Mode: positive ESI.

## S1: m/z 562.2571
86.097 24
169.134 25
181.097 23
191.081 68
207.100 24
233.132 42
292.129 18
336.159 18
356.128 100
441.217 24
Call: Ion C23H40N5O9S+, likely [M+H]+ of C23H39N5O9S; structure open. A better scan would help confirm this. Observed at 1.7 min.

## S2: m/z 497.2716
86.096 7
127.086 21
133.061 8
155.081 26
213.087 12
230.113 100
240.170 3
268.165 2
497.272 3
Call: Tentatively CCC(C)C(NC(=O)C1CCCN1C(=O)CN)C(=O)N1CCCC1C(=O)NC(CC(N)=O)C(=O)O or a related isomer (C22H36N6O7, [M+H]+). Likely class: Polypeptides. Observed at 1.7 min.
Possible structures for C22H36N6O7 [M+H]+ (probability): CCC(C)C(NC(=O)C1CCCN1C(=O)CN)C(=O)N1CCCC1C(=O)NC(CC(N)=O)C(=O)O, p=0.30; CC(C)CC(NC(=O)C1CCCN1C(=O)CN)C(=O)N1CCCC1C(=O)NC(CC(N)=O)C(=O)O (in silico), p=0.10; none of these, p=0.60

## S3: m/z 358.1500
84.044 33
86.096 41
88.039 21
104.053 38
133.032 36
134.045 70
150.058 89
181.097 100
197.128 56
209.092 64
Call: Low-mass fragments fit 88.039 C3H6NO2+, 86.096 C5H12N+, 84.044 C4H6NO+. Observed at 1.7 min.

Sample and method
Source: Pseudomonas chlororaphis
Acquired on: Q Exactive
Medium: LB agar
Genotype: wild type
Time: 96 h
Title: Pseud Bac timecourse 2
Repository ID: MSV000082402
